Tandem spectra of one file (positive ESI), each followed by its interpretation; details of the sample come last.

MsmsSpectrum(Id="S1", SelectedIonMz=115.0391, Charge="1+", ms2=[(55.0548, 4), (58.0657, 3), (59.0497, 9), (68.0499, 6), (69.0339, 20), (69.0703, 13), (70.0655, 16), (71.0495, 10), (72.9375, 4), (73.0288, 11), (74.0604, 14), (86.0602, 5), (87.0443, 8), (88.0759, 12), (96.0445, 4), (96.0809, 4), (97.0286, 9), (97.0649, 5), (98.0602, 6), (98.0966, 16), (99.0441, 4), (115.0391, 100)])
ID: Neutral losses: H2O to 97.0286, C2H2O to 73.0288, CO2 to 71.0495, CH2O2 to 69.0339. Fragments with one fitting formula: 99.0441 C5H7O2+, 97.0286 C5H5O2+, 87.0443 C4H7O2+, 73.0288 C3H5O2+, 71.0495 C4H7O+, 69.0339 C4H5O+, 59.0497 C3H7O+, 55.0548 C4H7+. No formula scored well. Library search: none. RT = 0.7 min

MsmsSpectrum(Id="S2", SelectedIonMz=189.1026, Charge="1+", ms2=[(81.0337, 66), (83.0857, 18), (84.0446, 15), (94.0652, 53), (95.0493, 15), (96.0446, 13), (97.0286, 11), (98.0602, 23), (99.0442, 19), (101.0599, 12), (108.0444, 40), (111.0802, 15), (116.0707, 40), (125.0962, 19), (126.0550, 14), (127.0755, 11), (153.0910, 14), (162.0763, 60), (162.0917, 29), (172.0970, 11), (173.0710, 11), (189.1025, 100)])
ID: Likely formula C11H12N2O ([M+H]+, ion C11H13N2O+). RT = 1.0 min.
Peak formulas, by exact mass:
  81.0337 C5H5O+
  84.0446 C4H6NO+
  94.0652 C6H8N+ (C5H5NO lost)
  95.0493 C6H7O+ (C5H6N2 lost)
  96.0446 C5H6NO+ (C6H7N lost)
  98.0602 C5H8NO+ (C6H5N lost)
  108.0444 C6H6NO+ (C5H7N lost)
  111.0802 C7H11O+ (C4H2N2 lost)
  162.0917 C10H12NO+ (HCN lost)
  173.0710 C10H9N2O+ (CH4 lost)
  189.1025 C11H13N2O+ (precursor)

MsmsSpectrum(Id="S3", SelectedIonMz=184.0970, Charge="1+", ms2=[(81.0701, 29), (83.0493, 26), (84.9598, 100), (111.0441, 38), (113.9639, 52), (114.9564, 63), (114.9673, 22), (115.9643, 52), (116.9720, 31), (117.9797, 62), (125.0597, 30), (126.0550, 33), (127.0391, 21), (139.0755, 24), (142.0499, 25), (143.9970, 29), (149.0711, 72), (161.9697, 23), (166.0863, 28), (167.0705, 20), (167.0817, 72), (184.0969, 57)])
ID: Neutral losses: NH3 to 167.0705, H2O to 166.0863, C3H6 to 142.0499, CH3NO to 139.0755. Fragments with one fitting formula: 142.0499 C6H8NO3+, 139.0755 C8H11O2+, 127.0391 C6H7O3+, 126.0550 C6H8NO2+, 125.0597 C7H9O2+, 111.0441 C6H7O2+, 83.0493 C5H7O+, 81.0701 C6H9+. No formula scored well. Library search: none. RT = 1.1 min

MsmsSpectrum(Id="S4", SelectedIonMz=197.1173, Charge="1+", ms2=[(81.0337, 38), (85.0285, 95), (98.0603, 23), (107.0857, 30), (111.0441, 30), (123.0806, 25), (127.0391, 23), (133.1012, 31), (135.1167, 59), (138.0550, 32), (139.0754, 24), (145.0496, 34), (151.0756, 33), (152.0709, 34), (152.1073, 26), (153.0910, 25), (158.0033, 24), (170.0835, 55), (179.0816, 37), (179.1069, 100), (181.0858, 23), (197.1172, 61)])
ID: Neutral losses: H2O to 179.1069, C2H6O to 151.0756, CH2O2 + H2O to 133.1012. Fragments with one fitting formula: 152.1073 C9H14NO+, 152.0709 C8H10NO2+, 151.0756 C9H11O2+, 138.0550 C7H8NO2+, 135.1167 C10H15+, 133.1012 C10H13+, 127.0391 C6H7O3+, 123.0806 C8H11O+, 111.0441 C6H7O2+, 107.0857 C8H11+, 85.0285 C4H5O2+, 81.0337 C5H5O+. No formula scored well. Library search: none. RT = 1.8 min

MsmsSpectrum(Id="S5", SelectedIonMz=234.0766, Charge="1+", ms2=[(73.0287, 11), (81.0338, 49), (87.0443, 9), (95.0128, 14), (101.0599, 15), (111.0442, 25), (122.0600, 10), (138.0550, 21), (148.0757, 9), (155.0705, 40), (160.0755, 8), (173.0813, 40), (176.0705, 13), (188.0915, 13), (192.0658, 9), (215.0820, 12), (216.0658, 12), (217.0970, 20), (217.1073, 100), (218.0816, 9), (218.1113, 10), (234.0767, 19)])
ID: Tentative composition C12H12NO4+. The call may need more than this one scan. RT = 1.9 min

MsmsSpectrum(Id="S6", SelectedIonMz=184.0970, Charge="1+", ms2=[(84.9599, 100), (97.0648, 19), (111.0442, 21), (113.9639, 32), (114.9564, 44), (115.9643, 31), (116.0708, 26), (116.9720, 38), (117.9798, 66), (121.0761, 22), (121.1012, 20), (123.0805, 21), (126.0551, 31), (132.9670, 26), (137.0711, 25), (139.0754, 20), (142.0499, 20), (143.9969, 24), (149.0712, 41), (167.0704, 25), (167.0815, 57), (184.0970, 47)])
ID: Tentative composition C9H14NO3+. Some main peaks are unassigned, so the spectrum may be mixed. RT = 1.9 min

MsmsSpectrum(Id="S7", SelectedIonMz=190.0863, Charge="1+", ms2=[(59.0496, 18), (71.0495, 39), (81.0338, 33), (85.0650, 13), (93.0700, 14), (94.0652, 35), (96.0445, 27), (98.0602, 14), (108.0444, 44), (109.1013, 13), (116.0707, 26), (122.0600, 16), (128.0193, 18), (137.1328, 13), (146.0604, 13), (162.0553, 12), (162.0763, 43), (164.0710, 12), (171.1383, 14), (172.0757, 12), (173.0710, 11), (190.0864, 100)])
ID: Tentative composition C11H12NO2+. RT = 2.3 min.
Peak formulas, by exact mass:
  59.0496 C3H7O+
  71.0495 C4H7O+
  81.0338 C5H5O+
  85.0650 C5H9O+
  93.0700 C7H9+ (C4H3NO2 lost)
  94.0652 C6H8N+ (C5H4O2 lost)
  96.0445 C5H6NO+ (C6H6O lost)
  98.0602 C5H8NO+ (C6H4O lost)
  108.0444 C6H6NO+ (C5H6O lost)
  122.0600 C7H8NO+ (C4H4O lost)
  146.0604 C9H8NO+ (C2H4O lost)
  162.0553 C9H8NO2+ (C2H4 lost)
  164.0710 C9H10NO2+ (C2H2 lost)
  172.0757 C11H10NO+ (H2O lost)
  190.0864 C11H12NO2+ (precursor)

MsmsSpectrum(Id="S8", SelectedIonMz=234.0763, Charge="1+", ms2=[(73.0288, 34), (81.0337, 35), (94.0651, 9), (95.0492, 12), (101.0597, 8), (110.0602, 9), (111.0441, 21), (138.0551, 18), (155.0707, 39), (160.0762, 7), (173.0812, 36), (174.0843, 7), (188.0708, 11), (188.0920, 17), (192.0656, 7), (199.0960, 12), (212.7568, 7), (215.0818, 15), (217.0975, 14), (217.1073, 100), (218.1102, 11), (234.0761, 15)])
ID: Tentative composition C12H12NO4+. The call may need more than this one scan. RT = 2.4 min

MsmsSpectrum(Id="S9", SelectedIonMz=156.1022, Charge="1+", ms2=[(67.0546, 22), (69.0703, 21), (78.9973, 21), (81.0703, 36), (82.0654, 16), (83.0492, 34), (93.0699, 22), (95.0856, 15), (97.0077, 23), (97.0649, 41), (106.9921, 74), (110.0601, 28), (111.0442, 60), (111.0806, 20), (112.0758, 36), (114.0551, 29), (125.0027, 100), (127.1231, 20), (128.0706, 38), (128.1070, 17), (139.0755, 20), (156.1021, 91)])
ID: Likely formula C8H13NO2 ([M+H]+, ion C8H14NO2+). RT = 2.5 min.
Peak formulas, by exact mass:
  67.0546 C5H7+ (C3H7NO2 lost)
  69.0703 C5H9+ (C3H5NO2 lost)
  81.0703 C6H9+ (C2H5NO2 lost)
  82.0654 C5H8N+ (C3H6O2 lost)
  83.0492 C5H7O+ (C3H7NO lost)
  93.0699 C7H9+ (CH5NO2 lost)
  95.0856 C7H11+ (CH3NO2 lost)
  97.0649 C6H9O+ (C2H5NO lost)
  110.0601 C6H8NO+ (C2H6O lost)
  111.0442 C6H7O2+ (C2H7N lost)
  111.0806 C7H11O+ (CH3NO lost)
  112.0758 C6H10NO+ (C2H4O lost)
  114.0551 C5H8NO2+ (C3H6 lost)
  128.0706 C6H10NO2+ (C2H4 lost)
  128.1070 C7H14NO+ (CO lost)
  139.0755 C8H11O2+ (NH3 lost)
  156.1021 C8H14NO2+ (precursor)

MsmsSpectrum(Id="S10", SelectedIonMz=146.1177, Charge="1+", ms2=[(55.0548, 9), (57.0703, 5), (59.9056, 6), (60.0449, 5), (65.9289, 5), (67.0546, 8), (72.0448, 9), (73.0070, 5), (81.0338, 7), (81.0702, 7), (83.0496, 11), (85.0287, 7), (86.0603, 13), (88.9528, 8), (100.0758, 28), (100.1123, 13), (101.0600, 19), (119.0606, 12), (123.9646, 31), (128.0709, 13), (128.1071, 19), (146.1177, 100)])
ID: Composition C7H16NO2+; not identified further. RT = 2.6 min.
Peak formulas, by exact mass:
  55.0548 C4H7+ (C3H9NO2 lost)
  57.0703 C4H9+ (C3H7NO2 lost)
  60.0449 C2H6NO+ (C5H10O lost)
  67.0546 C5H7+ (C2H9NO2 lost)
  72.0448 C3H6NO+ (C4H10O lost)
  81.0702 C6H9+ (CH7NO2 lost)
  83.0496 C5H7O+ (C2H9NO lost)
  86.0603 C4H8NO+ (C3H8O lost)
  100.0758 C5H10NO+ (C2H6O lost)
  100.1123 C6H14N+ (CH2O2 lost)
  101.0600 C5H9O2+ (C2H7N lost)
  128.1071 C7H14NO+ (H2O lost)
  146.1177 C7H16NO2+ (precursor)

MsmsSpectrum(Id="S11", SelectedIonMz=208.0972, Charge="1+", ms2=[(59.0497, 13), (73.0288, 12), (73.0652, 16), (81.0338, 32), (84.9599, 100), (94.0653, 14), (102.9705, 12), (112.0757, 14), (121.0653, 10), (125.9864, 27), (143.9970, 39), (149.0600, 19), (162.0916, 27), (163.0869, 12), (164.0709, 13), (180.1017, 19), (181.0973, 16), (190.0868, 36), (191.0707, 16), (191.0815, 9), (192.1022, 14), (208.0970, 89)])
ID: Tentative composition C11H14NO3+. A better scan would help confirm this. RT = 3.0 min.
Peak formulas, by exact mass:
  59.0497 C3H7O+
  73.0288 C3H5O2+
  73.0652 C4H9O+
  81.0338 C5H5O+
  94.0653 C6H8N+
  112.0757 C6H10NO+ (C5H4O2 lost)
  121.0653 C8H9O+ (C3H5NO2 lost)
  149.0600 C9H9O2+ (C2H5NO lost)
  162.0916 C10H12NO+ (CH2O2 lost)
  164.0709 C9H10NO2+ (C2H4O lost)
  180.1017 C10H14NO2+ (CO lost)
  190.0868 C11H12NO2+ (H2O lost)
  191.0707 C11H11O3+ (NH3 lost)
  208.0970 C11H14NO3+ (precursor)

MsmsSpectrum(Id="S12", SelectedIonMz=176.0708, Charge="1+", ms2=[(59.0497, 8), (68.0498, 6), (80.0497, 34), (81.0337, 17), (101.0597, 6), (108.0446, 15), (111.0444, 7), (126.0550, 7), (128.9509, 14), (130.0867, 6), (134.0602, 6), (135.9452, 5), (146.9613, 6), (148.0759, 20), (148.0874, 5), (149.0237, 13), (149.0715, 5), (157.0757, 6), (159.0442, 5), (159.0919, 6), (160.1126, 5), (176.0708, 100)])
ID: Tentative composition C10H10NO2+. RT = 3.1 min.
Peak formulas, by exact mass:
  68.0498 C4H6N+
  80.0497 C5H6N+ (C5H4O2 lost)
  81.0337 C5H5O+ (C5H5NO lost)
  108.0446 C6H6NO+ (C4H4O lost)
  111.0444 C6H7O2+ (C4H3N lost)
  126.0550 C6H8NO2+ (C4H2 lost)
  134.0602 C8H8NO+ (C2H2O lost)
  148.0759 C9H10NO+ (CO lost)
  159.0442 C10H7O2+ (NH3 lost)
  176.0708 C10H10NO2+ (precursor)

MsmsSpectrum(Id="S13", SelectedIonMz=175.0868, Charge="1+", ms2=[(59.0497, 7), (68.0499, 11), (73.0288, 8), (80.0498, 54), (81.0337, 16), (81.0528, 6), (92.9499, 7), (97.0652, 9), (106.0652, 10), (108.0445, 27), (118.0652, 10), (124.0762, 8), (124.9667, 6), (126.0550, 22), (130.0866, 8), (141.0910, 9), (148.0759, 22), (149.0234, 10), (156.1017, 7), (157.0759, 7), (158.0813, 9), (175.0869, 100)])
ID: Likely formula C10H10N2O ([M+H]+, ion C10H11N2O+). RT = 3.4 min.
Peak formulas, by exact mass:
  59.0497 C3H7O+
  68.0499 C4H6N+
  80.0498 C5H6N+ (C5H5NO lost)
  81.0337 C5H5O+ (C5H6N2 lost)
  97.0652 C6H9O+ (C4H2N2 lost)
  106.0652 C7H8N+ (C3H3NO lost)
  108.0445 C6H6NO+ (C4H5N lost)
  118.0652 C8H8N+ (C2H3NO lost)
  148.0759 C9H10NO+ (HCN lost)
  157.0759 C10H9N2+ (H2O lost)
  175.0869 C10H11N2O+ (precursor)

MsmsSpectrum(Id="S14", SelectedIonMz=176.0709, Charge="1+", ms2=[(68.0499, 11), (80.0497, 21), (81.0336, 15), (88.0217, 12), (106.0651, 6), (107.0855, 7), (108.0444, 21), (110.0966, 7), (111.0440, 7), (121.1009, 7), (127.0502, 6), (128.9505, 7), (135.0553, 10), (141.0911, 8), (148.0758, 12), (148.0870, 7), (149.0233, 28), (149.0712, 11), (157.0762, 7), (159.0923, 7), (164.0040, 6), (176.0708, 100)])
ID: Likely formula C10H9NO2 ([M+H]+, ion C10H10NO2+). RT = 3.9 min

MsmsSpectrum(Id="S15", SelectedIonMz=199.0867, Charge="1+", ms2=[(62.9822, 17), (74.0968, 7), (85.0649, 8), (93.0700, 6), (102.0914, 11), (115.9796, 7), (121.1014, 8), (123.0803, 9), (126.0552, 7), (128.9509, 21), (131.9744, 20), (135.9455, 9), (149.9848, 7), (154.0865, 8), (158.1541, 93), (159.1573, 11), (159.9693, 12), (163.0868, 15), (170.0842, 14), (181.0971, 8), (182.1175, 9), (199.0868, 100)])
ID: Tentative composition C12H11N2O+. This ion alone may not settle the call. Some main peaks are unassigned, so the spectrum may be mixed. RT = 3.9 min

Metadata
Instrument: Q Exactive
Method: solvent blank
Run type: blank
